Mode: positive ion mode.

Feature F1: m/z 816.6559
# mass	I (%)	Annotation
124.0863	4
245.2276	5	C18H29+
262.2532	23	C18H32N+
263.2418	9
280.2637	40	C18H34NO+
281.2675	10
298.2763	17
316.2869	5
356.3521	8	C22H46NO2+
398.3640	5	C24H48NO3+
573.4872	10
600.5719	4
618.5804	16	C40H76NO3+
619.5880	7
636.5932	100	C40H78NO4+
637.5981	43
638.6010	9
654.6038	56	C40H80NO5+
655.6065	29
656.6171	5	C40H82NO5+
814.5363	5
815.0327	7
Assignment: A weak lead: HexCer 40:1;O4, C46H89NO10, [M+H]+. Confidence 0.67. Retention time: 681 s.

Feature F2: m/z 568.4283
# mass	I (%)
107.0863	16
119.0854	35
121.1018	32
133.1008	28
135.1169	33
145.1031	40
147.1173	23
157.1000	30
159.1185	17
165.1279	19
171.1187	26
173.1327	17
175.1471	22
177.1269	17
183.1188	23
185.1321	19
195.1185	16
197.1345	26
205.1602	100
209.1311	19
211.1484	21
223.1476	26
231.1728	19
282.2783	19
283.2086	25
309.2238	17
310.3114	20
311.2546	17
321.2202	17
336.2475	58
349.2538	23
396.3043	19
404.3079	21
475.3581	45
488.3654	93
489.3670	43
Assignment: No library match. No formula scored well. Low-mass fragments fit 173.1327 C13H17+, 165.1279 C11H17O+, 147.1173 C11H15+, 135.1169 C10H15+, 133.1008 C10H13+, 121.1018 C9H13+, 119.0854 C9H11+, 107.0863 C8H11+. Retention time: 634 s.

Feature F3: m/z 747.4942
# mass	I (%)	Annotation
148.9977	100	C2H7NaO4P+
167.0083	10	C2H9NaO5P+
183.0419	7
263.2393	7
313.2753	7	C19H37O3+
467.2541	13	C23H41NaO6P+
468.2591	5
573.4888	39
574.4922	16
575.4998	23	C35H68NaO4+
576.5076	6
577.5207	14	C37H69O4+
599.5048	28	C39H67O4+
600.5085	12
601.5123	12
603.5365	5	C39H71O4+
621.4855	78
622.4906	34
623.4957	9
639.4991	5
747.4926	87	precursor
Assignment: Tentatively CCCCCC=CCC=CCCCCCCCC(=O)OCC(COP(=O)(O)OCC)OC(=O)CCCCCCCC=CCC=CCCCCC or a related isomer (C41H73O8P, [M+Na]+). Class: Glycerophospholipids. Confidence 0.50. Retention time: 650 s.
Possible structures for C41H73O8P [M+Na]+ (probability): CCCCCC=CCC=CCCCCCCCC(=O)OCC(COP(=O)(O)OCC)OC(=O)CCCCCCCC=CCC=CCCCCC (50%); CCCC=CCC=CCCCCCCCC(=O)OCC(COP(=O)(O)OCC)OC(=O)CCCCCCCCCC=CCC=CCCCCC (7%); CCCCC=CCC=CCCCCCCCC(=O)OCC(COP(=O)(O)OCC)OC(=O)CCCCCCCC=CCC=CCCCCCC (3%); none of these (40%)

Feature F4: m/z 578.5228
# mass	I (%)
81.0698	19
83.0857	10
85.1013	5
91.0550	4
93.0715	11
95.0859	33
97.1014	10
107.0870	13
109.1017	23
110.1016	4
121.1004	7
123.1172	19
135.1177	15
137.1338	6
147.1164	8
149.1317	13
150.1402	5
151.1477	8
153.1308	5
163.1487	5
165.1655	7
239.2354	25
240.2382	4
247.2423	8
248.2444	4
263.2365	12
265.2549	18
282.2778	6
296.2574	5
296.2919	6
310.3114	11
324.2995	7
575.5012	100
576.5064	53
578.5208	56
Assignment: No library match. No formula scored well. Low-mass fragments fit 151.1477 C11H19+, 147.1164 C11H15+, 135.1177 C10H15+, 123.1172 C9H15+, 109.1017 C8H13+, 97.1014 C7H13+, 95.0859 C7H11+, 85.1013 C6H13+, 83.0857 C6H11+, 81.0698 C6H9+. Retention time: 650 s.

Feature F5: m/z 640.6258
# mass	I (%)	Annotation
252.2734	5
264.2701	43	C18H34N+
265.2545	12
282.2801	59	C18H36NO+
283.2845	14
300.2895	71	C18H38NO2+
301.2926	13
302.2970	5
318.3000	35	C18H40NO3+
319.3019	6
340.3581	19	C22H46NO+
341.3604	6
355.3695	6
381.3745	5	C25H49O2+
382.3799	5
604.6041	17	C40H78NO2+ (loss of 2 H2O)
605.6099	6
622.6131	100	C40H80NO3+ (loss of H2O)
623.5350	5
623.6147	49
624.6155	11
640.6281	27	precursor
Assignment: Likely the lipid Cer 40:0;O3 (C40H81NO4, [M+H]+). Confidence 0.75. Retention time: 645 s.

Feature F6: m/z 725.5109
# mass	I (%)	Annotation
95.0868	6
109.1023	5	C8H13+
123.1175	6	C9H15+
148.9975	50
167.0088	6
183.0416	9	C5H12O5P+
263.2374	10	C18H31O+
337.2750	12	C21H37O3+
574.4922	9
575.5026	6	C37H67O4+
577.5220	7	C37H69O4+
596.4725	19
597.4861	17
598.4905	7
599.5043	100	C39H67O4+
600.5066	42
601.5123	14
603.5344	8	C39H71O4+
722.4823	22
723.4886	17
725.5089	17	precursor
Assignment: C41H74O8P+; most likely C41H73O8P as [M+H]+. No structure assigned. Confidence 0.94. Retention time: 679 s.
Possible structures for C41H73O8P [M+H]+ (probability): CCCCCC=CCC=CCCCCCCCC(=O)OCC(COP(=O)(O)OCC)OC(=O)CCCCCCCC=CCC=CCCCCC (30%); CCC=CCC=CCC=CCCCCCCCCCC(=O)OC(COC(=O)CCCCCCCC=CCCCCCC)COP(=O)(O)OCC (9%); none of these (61%)

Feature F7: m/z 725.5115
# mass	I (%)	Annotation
95.0863	6	C7H11+
109.1011	5	C8H13+
123.1169	5	C9H15+
148.9977	12
183.0416	9	C5H12O5P+
263.2374	13	C18H31O+
337.2745	16	C21H37O3+
597.4857	7
599.5038	100	C39H67O4+
600.5073	47
601.5137	15
602.5203	4
603.5330	5
723.4928	6
Assignment: C41H74O8P+; most likely C41H73O8P as [M+H]+. No structure assigned. Confidence 0.98. Retention time: 644 s.
Possible structures for C41H73O8P [M+H]+ (probability): CCCCCC=CCC=CCCCCCCCC(=O)OCC(COP(=O)(O)OCC)OC(=O)CCCCCCCC=CCC=CCCCCC (30%); CCC=CCC=CCC=CCCCCCCCCCC(=O)OC(COC(=O)CCCCCCCC=CCCCCCC)COP(=O)(O)OCC (9%); none of these (61%)

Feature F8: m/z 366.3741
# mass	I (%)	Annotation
83.0871	37
85.1012	21	C6H13+
97.1018	24	C7H13+
111.0828	31
114.0907	22	C6H12NO+
135.1159	27
144.1384	100	C8H18NO+
184.1689	33
331.3366	34	C24H43+ (loss of H2O + NH3)
349.3433	25
366.3727	59	precursor
Assignment: Likely the lipid FA 24:1 amide (C24H47NO, [M+H]+). Confidence 0.81. Retention time: 622 s.

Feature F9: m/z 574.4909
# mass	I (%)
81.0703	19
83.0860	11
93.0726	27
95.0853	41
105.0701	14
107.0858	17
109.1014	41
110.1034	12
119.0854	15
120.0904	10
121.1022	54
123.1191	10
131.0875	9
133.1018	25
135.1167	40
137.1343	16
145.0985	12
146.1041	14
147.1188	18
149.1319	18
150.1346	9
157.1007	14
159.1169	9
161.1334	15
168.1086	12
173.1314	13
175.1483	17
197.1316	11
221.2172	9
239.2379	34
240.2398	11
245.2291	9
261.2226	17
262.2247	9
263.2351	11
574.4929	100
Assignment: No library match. No formula scored well. Low-mass fragments fit 161.1334 C12H17+, 159.1169 C12H15+, 135.1167 C10H15+, 133.1018 C10H13+, 119.0854 C9H11+, 109.1014 C8H13+, 107.0858 C8H11+, 105.0701 C8H9+, 95.0853 C7H11+, 83.0860 C6H11+, 81.0703 C6H9+. Retention time: 675 s.

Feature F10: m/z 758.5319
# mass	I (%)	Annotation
183.0420	6	C5H12O5P+
184.0738	7	C5H15NO4P+
239.2383	7	C16H31O+
313.2743	9	C19H37O3+
573.4890	100	C37H65O4+
574.4906	36
575.5020	47	C37H67O4+
576.5059	11
577.5193	14	C37H69O4+
629.5515	4
755.4486	5
Assignment: Ion formula probably C41H77NO9P+. Confidence 0.59. Retention time: 644 s.

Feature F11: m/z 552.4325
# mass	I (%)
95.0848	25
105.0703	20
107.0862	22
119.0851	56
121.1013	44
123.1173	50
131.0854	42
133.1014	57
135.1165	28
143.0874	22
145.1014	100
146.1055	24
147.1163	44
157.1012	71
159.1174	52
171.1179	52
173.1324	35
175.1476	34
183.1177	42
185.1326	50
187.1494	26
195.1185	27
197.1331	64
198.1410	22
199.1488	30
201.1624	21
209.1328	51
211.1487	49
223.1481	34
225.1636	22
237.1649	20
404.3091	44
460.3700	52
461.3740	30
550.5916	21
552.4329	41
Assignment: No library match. No formula scored well. Low-mass fragments fit 173.1324 C13H17+, 159.1174 C12H15+, 157.1012 C12H13+, 145.1014 C11H13+, 135.1165 C10H15+, 133.1014 C10H13+, 131.0854 C10H11+, 123.1173 C9H15+, 121.1013 C9H13+, 119.0851 C9H11+, 107.0862 C8H11+, 105.0703 C8H9+. Retention time: 671 s.

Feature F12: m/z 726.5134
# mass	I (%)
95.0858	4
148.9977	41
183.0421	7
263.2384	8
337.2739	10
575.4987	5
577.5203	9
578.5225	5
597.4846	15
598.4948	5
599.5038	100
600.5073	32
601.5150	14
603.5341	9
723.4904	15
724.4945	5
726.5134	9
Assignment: Ion formula probably C41H74O8P+. What was isolated is the M+1 isotope of that ion. Retention time: 683 s.

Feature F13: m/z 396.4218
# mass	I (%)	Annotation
144.1383	11	C8H18NO+
284.2951	4	C18H38NO+
396.4203	100	precursor
Assignment: Ion formula probably C26H54NO+. Confidence 0.72. Retention time: 654 s.

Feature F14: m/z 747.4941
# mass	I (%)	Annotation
148.9975	100	C2H7NaO4P+
167.0087	7	C2H9NaO5P+
183.0426	6
263.2378	7	C18H31O+
313.2755	7	C19H37O3+
467.2544	19	C23H41NaO6P+
573.4906	33	C37H65O4+
574.4903	15
575.5032	22
576.5084	5
577.5208	5	C37H69O4+
599.5037	32
600.5096	12
601.5136	11
603.5310	5
619.4743	6
621.4863	69
622.4894	32
623.4998	11	C39H68NaO4+
745.4765	7
747.4938	89	precursor
Assignment: Tentatively CCCCCC=CCC=CCCCCCCCC(=O)OCC(COP(=O)(O)OCC)OC(=O)CCCCCCCC=CCC=CCCCCC or a related isomer (C41H73O8P, [M+Na]+). Class: Glycerophospholipids. Confidence 0.50. Retention time: 619 s.
Possible structures for C41H73O8P [M+Na]+ (probability): CCCCCC=CCC=CCCCCCCCC(=O)OCC(COP(=O)(O)OCC)OC(=O)CCCCCCCC=CCC=CCCCCC (50%); CCCC=CCC=CCCCCCCCC(=O)OCC(COP(=O)(O)OCC)OC(=O)CCCCCCCCCC=CCC=CCCCCC (7%); CCCCC=CCC=CCCCCCCCC(=O)OCC(COP(=O)(O)OCC)OC(=O)CCCCCCCC=CCC=CCCCCCC (3%); none of these (40%)

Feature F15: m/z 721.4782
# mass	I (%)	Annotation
95.0850	5	C7H11+
109.1016	6	C8H13+
123.1167	4	C9H15+
148.9977	40	C2H7NaO4P+
183.0418	8
263.2371	12	C18H31O+
337.2751	13	C21H37O3+
573.4885	9
574.4927	4
575.5011	6	C35H68NaO4+
577.5204	5	C37H69O4+
595.4727	17
596.4733	8
597.4876	11	C37H66NaO4+
599.5044	100	C37H68NaO4+
600.5073	27
721.4798	21	precursor
Assignment: C39H71NaO8P+; most likely C39H71O8P as [M+Na]+. No structure assigned. Class: Glycerophospholipids. Confidence 0.88. Retention time: 659 s.
Possible structures for C39H71O8P [M+Na]+ (probability): CCC=CCC=CCC=CCCCCCCCC(=O)OC(COC(=O)CCCCCCCCCCCCCCC)COP(=O)(O)OCC (30%); CCCCCC=CCCCCCCCC(=O)OCC(COP(=O)(O)OCC)OC(=O)CCCCCCCC=CCC=CCCCCCC (5%); CCC=CCC=CCC=CCCCCCCCCCC(=O)OC(COC(=O)CCCCCCCCCCCCC)COP(=O)(O)OCC (4%); none of these (61%)

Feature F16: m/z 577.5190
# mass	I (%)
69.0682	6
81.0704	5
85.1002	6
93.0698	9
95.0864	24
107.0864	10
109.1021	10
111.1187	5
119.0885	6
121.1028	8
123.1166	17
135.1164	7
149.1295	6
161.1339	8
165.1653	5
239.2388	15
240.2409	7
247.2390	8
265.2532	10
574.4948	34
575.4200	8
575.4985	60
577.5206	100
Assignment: Ion formula probably C37H69O4+. This scan alone may not settle the call. Retention time: 674 s.

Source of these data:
Source given for the study: food metagenome
Acquired on: maXis
Study design: A diverse collection of food and beverage samples (fruit, vegetables, meat, fish, dairy, tea, coffee) was profiled by LC-MS for the Global FoodOmics project. The data support a Qemistree molecular-family analysis of food chemistry rather than a controlled comparison.
Preparation in this study: Food samples extracted and analysed by untargeted LC-MS/MS on a Bruker maXis qTOF; injection volume and dilution vary between runs.
Run details: material: Pepper_sweet_red_raw
Data set: Qemistree Food data set with inputs
MassIVE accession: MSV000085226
